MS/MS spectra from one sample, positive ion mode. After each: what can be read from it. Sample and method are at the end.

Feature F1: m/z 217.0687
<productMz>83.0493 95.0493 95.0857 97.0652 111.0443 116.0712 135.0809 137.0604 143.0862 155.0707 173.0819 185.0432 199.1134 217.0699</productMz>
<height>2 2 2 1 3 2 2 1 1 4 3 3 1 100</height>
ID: C7H14NaO6+; most likely C7H14O6 as [M+Na]+. No structure assigned. This scan alone may not settle the call. Confidence 0.72. Observed at 46 s.
Peaks:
  83.0493 = C5H7O+
  95.0493 = C6H7O+
  97.0652 = C6H9O+
  111.0443 = C6H7O2+
  185.0432 = C6H10NaO5+ loss of CH4O
  217.0699 = C7H14NaO6+ (precursor)

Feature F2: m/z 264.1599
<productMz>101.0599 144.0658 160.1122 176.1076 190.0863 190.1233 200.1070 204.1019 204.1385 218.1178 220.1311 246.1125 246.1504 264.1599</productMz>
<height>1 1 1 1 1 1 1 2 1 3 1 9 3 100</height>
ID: Composition C15H22NO3+; not identified further. Observed at 45 s.

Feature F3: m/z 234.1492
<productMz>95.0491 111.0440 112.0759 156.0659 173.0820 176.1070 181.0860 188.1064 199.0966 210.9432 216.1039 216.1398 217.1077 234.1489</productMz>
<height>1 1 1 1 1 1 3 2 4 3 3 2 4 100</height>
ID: Ion formula probably C14H20NO2+. This scan alone may not settle the call. Observed at 48 s.

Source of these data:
Source given for the study: environmental samples
Acquired on: Q Exactive
Study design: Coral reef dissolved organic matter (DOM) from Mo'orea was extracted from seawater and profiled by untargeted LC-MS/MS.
Method: Q Exactive LC-MS/MS, PPL extract
Setting: coral reef, Mo'orea
Material: seawater DOM (PPL extract)
Study: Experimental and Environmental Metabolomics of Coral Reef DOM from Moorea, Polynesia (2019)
